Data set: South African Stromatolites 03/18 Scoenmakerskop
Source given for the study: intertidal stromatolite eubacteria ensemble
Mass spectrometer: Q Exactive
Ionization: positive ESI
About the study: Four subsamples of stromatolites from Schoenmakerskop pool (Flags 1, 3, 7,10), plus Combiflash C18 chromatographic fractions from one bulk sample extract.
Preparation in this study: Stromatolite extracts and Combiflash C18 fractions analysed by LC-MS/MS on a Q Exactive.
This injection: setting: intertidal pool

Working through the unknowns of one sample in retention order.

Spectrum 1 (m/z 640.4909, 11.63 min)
(163.1118, 29) (C11H15O+),(237.0796, 9),
(311.1641, 8) (C20H23O3+),(313.1803, 16) (C20H25O3+),
(339.1596, 18) (C21H23O4+),(539.3735, 8) (C34H51O5+),
(577.4614, 6) (C39H61O3+ (loss of CH5NO2)),(579.4779, 16) (C39H63O3+ (loss of CH3NO2)),
(605.4567, 100) (C40H61O4+ (loss of H2O + NH3)),(623.4680, 61) (C40H63O5+ (loss of NH3))
Call: Ion formula probably C40H66NO5+. (p = 0.60)

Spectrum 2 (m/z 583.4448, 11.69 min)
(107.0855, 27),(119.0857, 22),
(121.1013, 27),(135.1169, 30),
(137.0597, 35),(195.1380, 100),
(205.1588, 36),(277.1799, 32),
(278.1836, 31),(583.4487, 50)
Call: Fragments with one fitting formula: 135.1169 C10H15+, 121.1013 C9H13+, 119.0857 C9H11+, 107.0855 C8H11+. Ranked ion formulas (unconfirmed): C29H64N2O7P+ (93% of fragment height). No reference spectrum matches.

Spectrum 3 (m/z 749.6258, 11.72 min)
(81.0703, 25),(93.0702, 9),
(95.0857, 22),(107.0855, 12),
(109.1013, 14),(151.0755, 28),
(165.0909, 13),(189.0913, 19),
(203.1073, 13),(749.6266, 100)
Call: Ranked ion formulas (unconfirmed): C41H85N2O9+ (93% of fragment height); C53H81O2+ (93% of fragment height). Under C41H85N2O9+: fragments: 203.1073 C13H15O2+, 189.0913 C12H13O2+, 165.0909 C10H13O2+, 151.0755 C9H11O2+, 109.1013 C8H13+, 107.0855 C8H11+, 95.0857 C7H11+, 93.0702 C7H9+, 81.0703 C6H9+. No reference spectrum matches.

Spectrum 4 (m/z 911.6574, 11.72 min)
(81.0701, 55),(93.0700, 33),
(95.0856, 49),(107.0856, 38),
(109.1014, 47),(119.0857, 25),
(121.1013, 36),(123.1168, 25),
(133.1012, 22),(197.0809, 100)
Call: Fragments with one fitting formula: 133.1012 C10H13+, 123.1168 C9H15+, 121.1013 C9H13+, 119.0857 C9H11+, 109.1014 C8H13+, 107.0856 C8H11+, 95.0856 C7H11+, 93.0700 C7H9+, 81.0701 C6H9+. No formula scored well. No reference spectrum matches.

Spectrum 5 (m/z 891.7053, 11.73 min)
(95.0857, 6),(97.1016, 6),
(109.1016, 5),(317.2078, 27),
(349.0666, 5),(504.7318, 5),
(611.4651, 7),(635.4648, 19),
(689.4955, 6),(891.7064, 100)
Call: Ion formula C55H96NaO7+; adduct and structure open.

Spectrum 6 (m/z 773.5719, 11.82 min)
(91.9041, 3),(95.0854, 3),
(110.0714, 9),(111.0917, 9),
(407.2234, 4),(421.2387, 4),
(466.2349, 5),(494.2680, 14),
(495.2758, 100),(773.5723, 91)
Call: Fragments with one fitting formula: 111.0917 C6H11N2+, 110.0714 C5H8N3+. No formula scored well. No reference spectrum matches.

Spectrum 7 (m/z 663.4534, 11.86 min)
(81.0701, 13) (C6H9+),(95.0856, 9) (C7H11+),
(107.0855, 8) (C8H11+),(109.1012, 9) (C8H13+),
(327.0783, 19) (C18H16O4P+),(383.1407, 37) (C22H24O4P+),
(439.2034, 64) (C26H32O4P+),(495.2657, 100) (C30H40O4P+),
(551.3287, 55) (C34H48O4P+),(607.3912, 40) (C38H56O4P+ (loss of C4H8))
Call: Likely Tris(2,4-di-tert-butylphenyl)phosphate, CC(C)(C)c1ccc(OP(=O)(Oc2ccc(C(C)(C)C)cc2C(C)(C)C)Oc2ccc(C(C)(C)C)cc2C(C)(C)C)c(C(C)(C)C)c1 (C42H63O4P, [M+H]+). (p = 0.74).
Ranked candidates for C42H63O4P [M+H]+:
- Tris(2,4-di-tert-butylphenyl)phosphate, CC(C)(C)c1ccc(OP(=O)(Oc2ccc(C(C)(C)C)cc2C(C)(C)C)Oc2ccc(C(C)(C)C)cc2C(C)(C)C)c(C(C)(C)C)c1 0.74
- tris(3,5-ditert-butylphenyl) phosphate, CC(C)(C)c1cc(OP(=O)(Oc2cc(C(C)(C)C)cc(C(C)(C)C)c2)Oc2cc(C(C)(C)C)cc(C(C)(C)C)c2)cc(C(C)(C)C)c1 0.04
- none of these 0.22

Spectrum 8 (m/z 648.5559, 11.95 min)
(81.0700, 2),(111.0441, 4) (C6H7O2+),
(137.0597, 28) (C8H9O2+),(147.1170, 2),
(161.0959, 2),(203.1792, 4) (C15H23+),
(231.1746, 8) (C16H23O+),(249.1851, 7) (C16H25O2+),
(277.1800, 100) (C17H25O3+),(295.1907, 45) (C17H27O4+)
Call: Ion formula probably C40H74NO5+. This ion alone may not settle the call. (p = 0.66)

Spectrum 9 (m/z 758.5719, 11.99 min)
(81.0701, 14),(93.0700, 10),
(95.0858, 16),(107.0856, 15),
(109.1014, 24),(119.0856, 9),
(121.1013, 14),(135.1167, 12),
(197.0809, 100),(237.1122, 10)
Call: Fragments with one fitting formula: 135.1167 C10H15+, 121.1013 C9H13+, 119.0856 C9H11+, 109.1014 C8H13+, 107.0856 C8H11+, 95.0858 C7H11+, 93.0700 C7H9+, 81.0701 C6H9+. Ranked ion formulas (unconfirmed): C49H76NO5+ (96% of fragment height); C42H81NO8P+ (96% of fragment height). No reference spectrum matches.

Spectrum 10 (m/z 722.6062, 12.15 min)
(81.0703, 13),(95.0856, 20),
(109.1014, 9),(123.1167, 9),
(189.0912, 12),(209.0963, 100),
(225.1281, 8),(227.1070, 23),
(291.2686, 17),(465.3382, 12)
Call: Fragments with one fitting formula: 123.1167 C9H15+, 109.1014 C8H13+, 95.0856 C7H11+, 81.0703 C6H9+. Ranked ion formulas (unconfirmed): C47H80NO4+ (96% of fragment height). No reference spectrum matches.

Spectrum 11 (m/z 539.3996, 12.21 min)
(81.0701, 11) (C6H9+),(95.0856, 5) (C7H11+),
(109.1012, 2),(197.0710, 100) (C12H9N2O+),
(198.0790, 3),(335.2118, 2),
(403.2745, 4) (C27H35N2O+),(415.2746, 2),
(471.3366, 2),(539.3995, 32) (C37H51N2O+ precursor)
Call: C37H51N2O+; most likely C37H50N2O as [M+H]+. No structure assigned. (p = 0.80).
Ranked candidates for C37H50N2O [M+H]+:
- Methanophenazine, CC(C)=CCCC(C)=CCCC(C)=CCCC(C)=CCCC(C)CCOc1ccc2nc3ccccc3nc2c1 0.49
- 2-(pentaprenyloxy)dihydrophenazine, CC(C)=CCCC(C)=CCCC(C)=CCCC(C)=CCCC(C)=CCOc1ccc2c(c1)Nc1ccccc1N2 0.07
- none of these 0.44

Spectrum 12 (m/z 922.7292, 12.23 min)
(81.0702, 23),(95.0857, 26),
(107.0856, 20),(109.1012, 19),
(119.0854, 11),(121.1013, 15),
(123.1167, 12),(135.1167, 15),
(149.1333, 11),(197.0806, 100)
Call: Fragments with one fitting formula: 135.1167 C10H15+, 123.1167 C9H15+, 121.1013 C9H13+, 119.0854 C9H11+, 109.1012 C8H13+, 107.0856 C8H11+, 95.0857 C7H11+, 81.0702 C6H9+. No formula scored well. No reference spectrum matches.

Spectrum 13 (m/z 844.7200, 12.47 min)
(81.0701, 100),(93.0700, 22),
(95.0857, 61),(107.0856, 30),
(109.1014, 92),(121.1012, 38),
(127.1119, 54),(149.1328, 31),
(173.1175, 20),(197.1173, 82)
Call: Fragments with one fitting formula: 173.1175 C9H17O3+, 149.1328 C11H17+, 127.1119 C8H15O+, 121.1012 C9H13+, 109.1014 C8H13+, 107.0856 C8H11+, 95.0857 C7H11+, 93.0700 C7H9+, 81.0701 C6H9+. No formula scored well. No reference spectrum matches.

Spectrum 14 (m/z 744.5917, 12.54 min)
(81.0701, 12) (C6H9+),(95.0856, 18) (C7H11+),
(97.1013, 9) (C7H13+),(109.0649, 12) (C7H9O+),
(123.1168, 8) (C9H15+),(209.0962, 100) (C15H13O+),
(225.1288, 7),(227.1060, 11) (C15H15O2+),
(291.2680, 16) (C20H35O+),(449.3390, 6) (C24H50O5P+)
Call: Ion formula probably C42H83NO7P+. (p = 0.51)

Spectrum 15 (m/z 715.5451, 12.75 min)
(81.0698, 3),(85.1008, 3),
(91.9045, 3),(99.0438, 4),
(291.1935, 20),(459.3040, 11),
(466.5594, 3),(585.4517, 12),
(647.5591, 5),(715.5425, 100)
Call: Fragments with one fitting formula: 99.0438 C5H7O2+, 85.1008 C6H13+, 81.0698 C6H9+. Ranked ion formulas (unconfirmed): C37H76N2NaO9+ (71% of fragment height). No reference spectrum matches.

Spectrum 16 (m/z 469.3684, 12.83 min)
(184.0897, 1),(191.0703, 15) (C11H11O3+),
(203.0703, 51) (C12H11O3+),(217.0857, 2),
(260.3026, 1),(284.2708, 1),
(469.3680, 100) (C31H49O3+ precursor)
Call: Ion formula probably C31H49O3+. (p = 0.81)

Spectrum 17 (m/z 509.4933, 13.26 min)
(81.0701, 64) (C6H9+),(83.0857, 42) (C6H11+),
(95.0856, 100) (C7H11+),(97.1012, 53) (C7H13+),
(109.1013, 52) (C8H13+),(111.1169, 35) (C8H15+),
(123.1169, 25) (C9H15+),(125.1326, 14) (C9H17+),
(137.1327, 16) (C10H17+),(151.1485, 10) (C11H19+)
Call: Ion formula probably C33H65O3+. (p = 0.61)

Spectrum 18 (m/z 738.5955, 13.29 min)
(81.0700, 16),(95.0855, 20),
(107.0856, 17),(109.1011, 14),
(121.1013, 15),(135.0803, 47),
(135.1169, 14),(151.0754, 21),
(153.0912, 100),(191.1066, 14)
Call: Fragments with one fitting formula: 135.1169 C10H15+, 135.0803 C9H11O+, 121.1013 C9H13+, 109.1011 C8H13+, 107.0856 C8H11+, 95.0855 C7H11+, 81.0700 C6H9+. Ranked ion formulas (unconfirmed): C47H81NO3P+ (96% of fragment height). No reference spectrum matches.

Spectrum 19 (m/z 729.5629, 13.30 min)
(85.1015, 2) (C6H13+),(109.1014, 3) (C8H13+),
(127.1118, 3) (C8H15O+),(141.1276, 2) (C9H17O+),
(155.1065, 3) (C9H15O2+),(291.1931, 25) (C16H28NaO3+),
(439.3804, 2),(473.3227, 9) (C27H46NaO5+),
(585.4517, 12) (C35H62NaO5+),(729.5644, 100) (C43H78NaO7+ precursor)
Call: Ion formula probably C43H78NaO7+.

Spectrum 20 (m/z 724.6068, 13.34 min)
(81.0701, 18) (C6H9+),(95.0855, 22) (C7H11+),
(109.1014, 21) (C8H13+),(125.0960, 31) (C8H13O+),
(155.1065, 41) (C9H15O2+),(223.2060, 20) (C15H27O+),
(251.2008, 35) (C16H27O2+),(439.3786, 75) (C27H51O4+),
(451.3426, 61) (C27H47O5+),(563.4665, 100) (C35H63O5+)
Call: Ion formula probably C43H82NO7+.

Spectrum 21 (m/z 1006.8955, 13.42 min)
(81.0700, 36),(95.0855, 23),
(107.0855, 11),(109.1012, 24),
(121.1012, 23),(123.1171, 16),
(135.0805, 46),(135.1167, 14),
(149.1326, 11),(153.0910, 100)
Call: Fragments with one fitting formula: 149.1326 C11H17+, 135.1167 C10H15+, 135.0805 C9H11O+, 123.1171 C9H15+, 121.1012 C9H13+, 109.1012 C8H13+, 107.0855 C8H11+, 95.0855 C7H11+, 81.0700 C6H9+. No formula scored well. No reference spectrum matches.
